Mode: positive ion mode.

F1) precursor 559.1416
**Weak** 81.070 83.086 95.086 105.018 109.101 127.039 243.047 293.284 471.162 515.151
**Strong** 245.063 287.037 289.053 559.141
C25H28NaO13+; most likely C25H28O13 as [M+Na]+. No structure assigned. It comes off at 353 s.
Annotated peaks: m/z 81.070 C6H9+ | m/z 95.086 C7H11+ | m/z 109.101 C8H13+ | m/z 127.039 C6H7O3+ | m/z 243.047 C8H12NaO7+ | m/z 245.063 C8H14NaO7+ | m/z 287.037 C9H12NaO9+ | m/z 289.053 C9H14NaO9+ | m/z 471.162 C23H28NaO9+ | m/z 515.151 C24H28NaO11+ | m/z 559.141 C25H28NaO13+ (precursor)

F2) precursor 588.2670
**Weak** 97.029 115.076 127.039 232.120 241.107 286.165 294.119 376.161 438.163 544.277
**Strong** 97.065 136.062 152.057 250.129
Ion formula probably C28H38N5O9+. It comes off at 335 s.
Annotated peaks: m/z 97.029 C5H5O2+ | m/z 97.065 C6H9O+ | m/z 115.076 C6H11O2+ | m/z 136.062 C5H6N5+ | m/z 152.057 C5H6N5O+ | m/z 232.120 C11H14N5O+ | m/z 241.107 C12H17O5+ | m/z 438.163 C18H24N5O8+ | m/z 544.277 C27H38N5O7+

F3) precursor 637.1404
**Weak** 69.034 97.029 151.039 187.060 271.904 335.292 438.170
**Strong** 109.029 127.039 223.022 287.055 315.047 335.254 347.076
Ion formula probably C28H29O17+. It comes off at 317 s.
Annotated peaks: m/z 69.034 C4H5O+ | m/z 97.029 C5H5O2+ | m/z 109.029 C6H5O2+ | m/z 127.039 C6H7O3+ | m/z 151.039 C8H7O3+ | m/z 187.060 C8H11O5+ | m/z 287.055 C15H11O6+ | m/z 347.076 C17H15O8+

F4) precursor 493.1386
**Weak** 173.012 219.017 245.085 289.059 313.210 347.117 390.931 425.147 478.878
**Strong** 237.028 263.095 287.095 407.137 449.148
Neutral losses: CO2 to 449.148, C3H2O3 to 407.137. Formula candidates: C21H25N4O8S+, score 0.08. It comes off at 344 s.

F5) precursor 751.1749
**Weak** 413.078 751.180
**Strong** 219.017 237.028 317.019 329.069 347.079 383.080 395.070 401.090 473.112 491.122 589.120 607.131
Neutral losses: C6H10O5 to 589.120. It comes off at 278 s.

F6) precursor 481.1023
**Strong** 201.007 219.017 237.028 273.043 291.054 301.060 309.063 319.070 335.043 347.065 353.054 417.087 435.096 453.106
Neutral losses: CH2O2 to 435.096, CH2O2 + H2O to 417.087, C6H10O4 to 335.043. Formula candidates: C19H21N4O9S+, score 0.09. It comes off at 320 s.

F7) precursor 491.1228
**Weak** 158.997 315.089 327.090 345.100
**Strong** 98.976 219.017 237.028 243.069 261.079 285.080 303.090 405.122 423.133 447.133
Neutral losses: CO2 to 447.133, C3H2O3 to 405.122. Formula candidates: C21H23N4O8S+, score 0.19. It comes off at 347 s.

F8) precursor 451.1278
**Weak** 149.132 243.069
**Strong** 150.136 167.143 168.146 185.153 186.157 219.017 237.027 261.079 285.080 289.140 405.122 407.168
Neutral losses: CH2O2 to 405.122. Small ions: 149.132 C11H17+. It comes off at 327 s.

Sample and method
Sample origin: Matricaria chamomilla var. recutita
Instrument: Orbitrap Fusion
Material: leaf
Setting: botanical garden, adult live plants
Title: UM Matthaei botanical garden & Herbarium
